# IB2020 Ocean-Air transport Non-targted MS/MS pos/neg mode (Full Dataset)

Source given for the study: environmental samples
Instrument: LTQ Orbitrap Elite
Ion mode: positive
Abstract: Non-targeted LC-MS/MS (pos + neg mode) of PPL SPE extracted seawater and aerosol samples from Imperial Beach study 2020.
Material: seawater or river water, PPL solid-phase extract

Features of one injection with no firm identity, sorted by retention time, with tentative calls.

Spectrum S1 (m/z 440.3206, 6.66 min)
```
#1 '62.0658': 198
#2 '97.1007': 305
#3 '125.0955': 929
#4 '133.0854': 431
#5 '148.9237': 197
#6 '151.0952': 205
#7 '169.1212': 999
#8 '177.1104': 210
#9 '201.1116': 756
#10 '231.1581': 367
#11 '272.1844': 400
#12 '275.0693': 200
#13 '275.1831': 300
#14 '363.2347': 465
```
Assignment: Likely formula C21H42O8 ([M+NH4]+, ion C21H46NO8+). This scan alone may not settle the call.
Peaks: 363.2347 C18H35O7+; 231.1581 C12H23O4+; 201.1116 C10H17O4+; 177.1104 C8H17O4+; 169.1212 C10H17O2+; 151.0952 C6H15O4+; 133.0854 C6H13O3+; 125.0955 C8H13O+; 97.1007 C7H13+
Structure candidates for C21H42O8 [M+NH4]+, most likely first: 0.09 CC(O)COC(C)COC(C)COC(C)COC(C)COC(C)COCC1CO1 (in silico); 0.03 CC(=O)COC(C)COC(C)COC(C)COC(C)COC(C)COC(C)CO (in silico); 0.88 something else

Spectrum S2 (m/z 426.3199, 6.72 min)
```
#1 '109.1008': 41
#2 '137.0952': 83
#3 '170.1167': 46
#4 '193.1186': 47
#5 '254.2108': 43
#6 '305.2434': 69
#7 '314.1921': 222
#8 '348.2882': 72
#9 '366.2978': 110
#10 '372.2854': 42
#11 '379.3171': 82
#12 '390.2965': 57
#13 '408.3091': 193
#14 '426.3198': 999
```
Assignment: Likely formula C24H43NO5 ([M+H]+, ion C24H44NO5+). This scan alone may not settle the call.
Peaks: 426.3198 precursor; 408.3091 C24H42NO4+; 390.2965 C24H40NO3+; 366.2978 C22H40NO3+; 348.2882 C22H38NO2+; 170.1167 C9H16NO2+; 137.0952 C9H13O+; 109.1008 C8H13+
Structure candidates for C24H43NO5 [M+H]+, most likely first: 0.17 CCCCCC(O)C=CC=C(CCC1NC(C)CCCC1CC(=O)O)CC(O)CO (in silico); 0.03 CCCCC(O)C(O)C=CC=C(CCCO)CCC1NC(C)CCCC1CC(=O)O (in silico); 0.80 something else

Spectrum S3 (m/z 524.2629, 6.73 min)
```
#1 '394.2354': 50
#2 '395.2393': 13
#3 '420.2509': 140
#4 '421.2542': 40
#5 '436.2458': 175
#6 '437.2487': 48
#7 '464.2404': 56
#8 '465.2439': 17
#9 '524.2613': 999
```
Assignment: Best ion formula, uncertain: C30H38NO7+.
Peaks: 524.2613 precursor; 464.2404 C28H34NO5+; 436.2458 C27H34NO4+; 420.2509 C27H34NO3+; 394.2354 C25H32NO3+

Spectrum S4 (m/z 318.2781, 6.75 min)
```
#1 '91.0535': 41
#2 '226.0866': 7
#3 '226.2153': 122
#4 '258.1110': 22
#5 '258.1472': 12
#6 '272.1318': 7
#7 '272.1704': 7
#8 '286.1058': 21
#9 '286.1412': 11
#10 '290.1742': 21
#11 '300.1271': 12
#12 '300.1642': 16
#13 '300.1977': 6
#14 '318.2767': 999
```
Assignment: Likely formula C21H36NO ([M]+, ion C21H36NO+). This scan alone may not settle the call.
Peaks: 318.2767 precursor; 226.2153 C14H28NO+; 91.0535 C7H7+
Structure candidates for C21H36NO [M]+, most likely first: 0.19 CC(=O)CCCCCCCCCC[N+](C)(C)Cc1ccccc1 (in silico); 0.81 something else

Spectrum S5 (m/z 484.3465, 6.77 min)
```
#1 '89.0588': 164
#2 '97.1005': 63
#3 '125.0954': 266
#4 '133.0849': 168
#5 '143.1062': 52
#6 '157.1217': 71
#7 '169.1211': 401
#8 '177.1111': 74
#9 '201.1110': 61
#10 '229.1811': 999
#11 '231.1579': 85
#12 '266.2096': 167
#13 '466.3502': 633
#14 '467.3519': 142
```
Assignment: Best ion formula, uncertain: C23H50NO9+. This scan alone may not settle the call.
Peaks: 266.2096 C16H28NO2+; 231.1579 C12H23O4+; 229.1811 C16H23N+•; 201.1110 C10H17O4+; 177.1111 C8H17O4+; 169.1211 C10H17O2+; 157.1217 C9H17O2+; 143.1062 C8H15O2+; 133.0849 C6H13O3+; 125.0954 C8H13O+; 97.1005 C7H13+; 89.0588 C4H9O2+

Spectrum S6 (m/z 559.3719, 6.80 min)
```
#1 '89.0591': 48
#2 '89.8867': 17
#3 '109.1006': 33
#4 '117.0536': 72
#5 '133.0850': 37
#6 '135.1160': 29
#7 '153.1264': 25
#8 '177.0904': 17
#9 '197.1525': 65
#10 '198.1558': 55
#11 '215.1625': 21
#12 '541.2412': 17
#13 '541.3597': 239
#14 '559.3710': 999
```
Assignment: Best ion formula, uncertain: C32H51N2O6+.
Peaks: 559.3710 precursor; 541.3597 C32H49N2O5+; 215.1625 C12H23O3+; 197.1525 C12H21O2+; 177.0904 C11H13O2+; 153.1264 C10H17O+; 135.1160 C10H15+; 117.0536 C5H9O3+; 109.1006 C8H13+

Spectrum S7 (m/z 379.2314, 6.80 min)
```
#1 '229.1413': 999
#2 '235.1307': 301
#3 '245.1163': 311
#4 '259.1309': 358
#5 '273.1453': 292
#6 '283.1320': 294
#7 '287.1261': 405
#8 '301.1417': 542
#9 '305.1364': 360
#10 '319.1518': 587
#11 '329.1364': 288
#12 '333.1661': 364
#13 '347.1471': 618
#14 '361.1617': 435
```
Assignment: Ion formula C18H35O8+; adduct and structure open. This scan alone may not settle the call.

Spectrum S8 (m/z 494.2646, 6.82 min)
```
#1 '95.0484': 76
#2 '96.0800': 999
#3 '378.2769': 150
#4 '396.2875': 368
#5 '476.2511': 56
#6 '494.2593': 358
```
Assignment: Tentative formulas, best first: C27H41ClNO5+ 0.09. Neutral losses: H3PO4 to 396.2875. Fragments with one fitting formula: 96.0800 C6H10N+, 95.0484 C6H7O+.

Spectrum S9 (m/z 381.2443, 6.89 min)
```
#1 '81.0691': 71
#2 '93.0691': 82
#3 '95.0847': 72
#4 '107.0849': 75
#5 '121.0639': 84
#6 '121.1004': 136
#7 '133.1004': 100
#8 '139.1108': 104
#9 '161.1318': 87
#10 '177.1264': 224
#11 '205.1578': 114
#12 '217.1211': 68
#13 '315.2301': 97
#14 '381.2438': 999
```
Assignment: Tentative formulas, best first: C22H37O3S+ 0.47. Fragments with one fitting formula: 161.1318 C12H17+, 139.1108 C9H15O+, 133.1004 C10H13+, 121.1004 C9H13+, 121.0639 C8H9O+, 107.0849 C8H11+, 95.0847 C7H11+, 93.0691 C7H9+, 81.0691 C6H9+.

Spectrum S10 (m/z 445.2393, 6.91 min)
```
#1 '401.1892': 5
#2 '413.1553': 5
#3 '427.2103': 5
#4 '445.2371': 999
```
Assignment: Best ion formula, uncertain: C20H38NaO9+. Another ion of the same compound would help confirm this.

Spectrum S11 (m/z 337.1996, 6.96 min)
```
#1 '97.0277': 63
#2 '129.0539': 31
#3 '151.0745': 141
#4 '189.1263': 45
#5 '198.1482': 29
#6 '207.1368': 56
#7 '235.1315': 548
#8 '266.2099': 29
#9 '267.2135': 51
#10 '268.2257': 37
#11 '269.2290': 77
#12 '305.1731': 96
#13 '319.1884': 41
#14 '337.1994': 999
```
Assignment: Likely formula C19H28O5 ([M+H]+, ion C19H29O5+).
Peaks: 337.1994 precursor; 319.1884 C19H27O4+; 305.1731 C18H25O4+; 235.1315 C14H19O3+; 207.1368 C13H19O2+; 189.1263 C13H17O+; 151.0745 C9H11O2+; 129.0539 C6H9O3+; 97.0277 C5H5O2+

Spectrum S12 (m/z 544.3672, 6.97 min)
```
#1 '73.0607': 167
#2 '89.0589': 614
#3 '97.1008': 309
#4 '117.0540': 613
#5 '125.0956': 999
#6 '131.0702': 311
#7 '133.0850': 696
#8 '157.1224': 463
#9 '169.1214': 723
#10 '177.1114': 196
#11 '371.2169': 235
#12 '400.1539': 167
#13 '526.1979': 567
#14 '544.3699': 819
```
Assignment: Likely formula C25H50O11 ([M+NH4]+, ion C25H54NO11+). This scan alone may not settle the call.
Peaks: 544.3699 precursor; 177.1114 C8H17O4+; 169.1214 C10H17O2+; 133.0850 C6H13O3+; 131.0702 C6H11O3+; 125.0956 C8H13O+; 117.0540 C5H9O3+; 97.1008 C7H13+; 89.0589 C4H9O2+
Structure candidates for C25H50O11 [M+NH4]+, most likely first: 0.12 COC(=O)CCCCCCCOCCOCCOCCOCCOCCOCCOCCOCCO (in silico); 0.88 something else

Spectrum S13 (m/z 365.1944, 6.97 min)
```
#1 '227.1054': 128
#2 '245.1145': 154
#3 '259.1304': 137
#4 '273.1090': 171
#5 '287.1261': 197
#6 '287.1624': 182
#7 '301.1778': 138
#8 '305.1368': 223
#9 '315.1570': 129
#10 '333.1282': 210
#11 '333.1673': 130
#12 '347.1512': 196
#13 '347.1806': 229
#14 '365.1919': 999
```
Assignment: Likely formula C20H28O6 ([M+H]+, ion C20H29O6+).
Peaks: 365.1919 precursor; 333.1673 C19H25O5+; 315.1570 C19H23O4+; 305.1368 C17H21O5+; 301.1778 C19H25O3+; 287.1624 C18H23O3+; 287.1261 C17H19O4+; 259.1304 C16H19O3+

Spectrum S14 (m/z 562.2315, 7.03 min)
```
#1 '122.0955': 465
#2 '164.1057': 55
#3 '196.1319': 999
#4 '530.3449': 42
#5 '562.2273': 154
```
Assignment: Fragments with one fitting formula: 164.1057 C10H14NO+, 122.0955 C8H12N+.

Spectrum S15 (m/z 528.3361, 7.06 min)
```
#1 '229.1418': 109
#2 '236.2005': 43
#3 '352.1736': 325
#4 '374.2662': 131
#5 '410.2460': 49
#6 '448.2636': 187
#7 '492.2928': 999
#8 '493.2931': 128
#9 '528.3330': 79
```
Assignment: Best ion formula, uncertain: C24H50NO11+. This scan alone may not settle the call.

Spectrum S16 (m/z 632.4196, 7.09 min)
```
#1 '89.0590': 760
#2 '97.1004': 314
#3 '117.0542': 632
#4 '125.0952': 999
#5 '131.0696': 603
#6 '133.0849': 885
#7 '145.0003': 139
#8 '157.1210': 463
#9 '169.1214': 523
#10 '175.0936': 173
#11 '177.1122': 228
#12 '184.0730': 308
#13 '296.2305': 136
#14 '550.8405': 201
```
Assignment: Fragments with one fitting formula: 169.1214 C10H17O2+, 157.1210 C9H17O2+, 133.0849 C6H13O3+, 131.0696 C6H11O3+, 125.0952 C8H13O+, 117.0542 C5H9O3+, 97.1004 C7H13+, 89.0590 C4H9O2+.

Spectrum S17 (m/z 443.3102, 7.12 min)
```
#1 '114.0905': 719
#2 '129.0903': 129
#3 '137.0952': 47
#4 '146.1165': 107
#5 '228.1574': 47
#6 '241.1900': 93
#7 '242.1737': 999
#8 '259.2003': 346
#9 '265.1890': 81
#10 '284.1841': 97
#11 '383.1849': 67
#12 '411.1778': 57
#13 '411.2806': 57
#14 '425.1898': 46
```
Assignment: Likely formula C23H42N2O6 ([M+H]+, ion C23H43N2O6+). Class: Fatty Acyls.
Peaks: 284.1841 C15H26NO4+; 265.1890 C15H25N2O2+; 259.2003 C13H27N2O3+; 242.1737 C13H24NO3+; 241.1900 C13H25N2O2+; 228.1574 C12H22NO3+; 146.1165 C7H16NO2+; 137.0952 C9H13O+; 129.0903 C7H13O2+; 114.0905 C6H12NO+

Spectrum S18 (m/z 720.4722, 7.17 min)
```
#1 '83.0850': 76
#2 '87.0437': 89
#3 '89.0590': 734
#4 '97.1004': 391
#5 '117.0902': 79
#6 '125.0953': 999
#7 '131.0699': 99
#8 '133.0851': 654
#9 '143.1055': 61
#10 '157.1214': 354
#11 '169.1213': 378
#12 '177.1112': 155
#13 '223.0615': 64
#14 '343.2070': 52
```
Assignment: Tentative formulas, best first: C33H70NO15+ 0.14. Fragments with one fitting formula: 169.1213 C10H17O2+, 157.1214 C9H17O2+, 143.1055 C8H15O2+, 133.0851 C6H13O3+, 125.0953 C8H13O+, 117.0902 C6H13O2+, 97.1004 C7H13+, 89.0590 C4H9O2+, 87.0437 C4H7O2+, 83.0850 C6H11+.

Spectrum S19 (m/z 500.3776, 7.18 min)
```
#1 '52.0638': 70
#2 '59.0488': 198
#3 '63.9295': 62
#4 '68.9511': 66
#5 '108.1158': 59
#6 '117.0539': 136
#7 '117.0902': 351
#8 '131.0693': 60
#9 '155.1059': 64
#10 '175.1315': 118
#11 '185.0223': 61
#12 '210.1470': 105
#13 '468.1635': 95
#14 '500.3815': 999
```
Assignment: Fragments with one fitting formula: 155.1059 C9H15O2+, 131.0693 C6H11O3+, 117.0902 C6H13O2+, 117.0539 C5H9O3+, 59.0488 C3H7O+.

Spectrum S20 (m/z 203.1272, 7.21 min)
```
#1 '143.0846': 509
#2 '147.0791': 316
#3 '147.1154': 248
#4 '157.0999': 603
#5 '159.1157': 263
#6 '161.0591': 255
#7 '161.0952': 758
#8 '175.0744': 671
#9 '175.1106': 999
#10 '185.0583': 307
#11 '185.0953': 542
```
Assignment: Fragments with one fitting formula: 157.0999 C12H13+, 147.1154 C11H15+, 147.0791 C10H11O+.

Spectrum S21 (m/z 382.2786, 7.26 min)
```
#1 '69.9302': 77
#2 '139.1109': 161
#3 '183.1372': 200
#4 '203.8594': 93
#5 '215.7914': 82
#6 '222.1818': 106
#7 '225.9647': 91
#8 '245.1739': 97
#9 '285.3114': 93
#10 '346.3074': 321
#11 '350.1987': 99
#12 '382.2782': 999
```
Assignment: Ion formula C18H40NO7+; adduct and structure open. Another ion of the same compound would help confirm this.

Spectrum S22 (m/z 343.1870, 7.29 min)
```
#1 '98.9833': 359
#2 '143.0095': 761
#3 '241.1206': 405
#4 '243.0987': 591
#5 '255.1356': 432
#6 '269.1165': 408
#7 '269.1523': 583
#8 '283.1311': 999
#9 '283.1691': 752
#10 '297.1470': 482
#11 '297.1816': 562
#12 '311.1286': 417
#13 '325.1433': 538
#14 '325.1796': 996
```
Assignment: Probably not a sample metabolite as such: calcium adduct ion, CaC13H32N2O4Na+.

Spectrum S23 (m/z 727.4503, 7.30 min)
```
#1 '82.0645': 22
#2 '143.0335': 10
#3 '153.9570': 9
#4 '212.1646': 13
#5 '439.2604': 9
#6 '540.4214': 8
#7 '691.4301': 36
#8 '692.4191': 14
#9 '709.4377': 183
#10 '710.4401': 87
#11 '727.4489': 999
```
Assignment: Likely formula C41H62N2O9 ([M+H]+, ion C41H63N2O9+).
Peaks: 727.4489 precursor; 709.4377 C41H61N2O8+; 540.4214 C31H58NO6+; 143.0335 C6H7O4+; 82.0645 C5H8N+

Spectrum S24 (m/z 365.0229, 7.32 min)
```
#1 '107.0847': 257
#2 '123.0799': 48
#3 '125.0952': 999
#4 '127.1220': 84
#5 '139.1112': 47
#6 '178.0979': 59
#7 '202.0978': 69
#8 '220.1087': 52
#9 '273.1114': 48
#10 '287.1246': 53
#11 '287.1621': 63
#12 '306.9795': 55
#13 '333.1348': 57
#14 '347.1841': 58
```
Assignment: Tentative formulas, best first: C14H14BrN4O3+ 0.10. Fragments with one fitting formula: 127.1220 C7H15N2+, 125.0952 C8H13O+, 107.0847 C8H11+.

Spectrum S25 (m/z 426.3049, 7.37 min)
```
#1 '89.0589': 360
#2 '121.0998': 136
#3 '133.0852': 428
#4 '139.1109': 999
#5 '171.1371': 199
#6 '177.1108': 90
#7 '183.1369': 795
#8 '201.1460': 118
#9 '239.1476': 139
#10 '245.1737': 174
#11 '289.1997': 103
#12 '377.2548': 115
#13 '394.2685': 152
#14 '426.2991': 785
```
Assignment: Tentative formulas, best first: C20H44NO8+ 0.46. Fragments with one fitting formula: 171.1371 C10H19O2+, 139.1109 C9H15O+, 133.0852 C6H13O3+, 89.0589 C4H9O2+.

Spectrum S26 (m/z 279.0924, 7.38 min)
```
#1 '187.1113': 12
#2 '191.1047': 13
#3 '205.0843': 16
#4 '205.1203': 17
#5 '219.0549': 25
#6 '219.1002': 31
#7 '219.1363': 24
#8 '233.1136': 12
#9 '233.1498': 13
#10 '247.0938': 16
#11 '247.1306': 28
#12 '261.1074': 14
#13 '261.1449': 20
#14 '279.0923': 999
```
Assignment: Unknown.

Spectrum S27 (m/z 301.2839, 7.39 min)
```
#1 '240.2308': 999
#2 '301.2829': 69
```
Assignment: Likely formula C17H36N2O2 ([M+H]+, ion C17H37N2O2+).
Peaks: 301.2829 precursor; 240.2308 C15H30NO+
Structure candidates for C17H36N2O2 [M+H]+, most likely first: 0.49 lauramidopropyl dimethylamine oxide, CCCCCCCCCCCC(=O)NCCC[N+](C)(C)[O-]; 0.51 something else

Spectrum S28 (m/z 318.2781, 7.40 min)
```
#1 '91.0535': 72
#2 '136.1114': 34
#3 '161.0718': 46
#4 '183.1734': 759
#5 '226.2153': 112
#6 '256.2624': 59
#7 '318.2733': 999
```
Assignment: Tentative formulas, best first: C21H36NO+ 0.91. Top candidate: [M+H]+ of C21H35NO. If C21H36NO+: main product ions: 226.2153 C14H28NO+, 183.1734 C12H23O+, 136.1114 C9H14N+, 91.0535 C7H7+.

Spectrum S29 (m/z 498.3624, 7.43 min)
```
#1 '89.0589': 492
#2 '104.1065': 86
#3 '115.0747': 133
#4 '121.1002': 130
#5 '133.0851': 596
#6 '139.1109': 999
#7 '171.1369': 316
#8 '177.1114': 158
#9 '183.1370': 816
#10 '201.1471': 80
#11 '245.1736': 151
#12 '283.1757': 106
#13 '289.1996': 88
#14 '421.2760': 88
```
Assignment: Likely formula C24H48O9 ([M+NH4]+, ion C24H52NO9+). This scan alone may not settle the call.
Peaks: 421.2760 C21H41O8+; 245.1736 C13H25O4+; 201.1471 C11H21O3+; 183.1370 C11H19O2+; 177.1114 C8H17O4+; 171.1369 C10H19O2+; 139.1109 C9H15O+; 133.0851 C6H13O3+; 121.1002 C9H13+; 115.0747 C6H11O2+; 89.0589 C4H9O2+
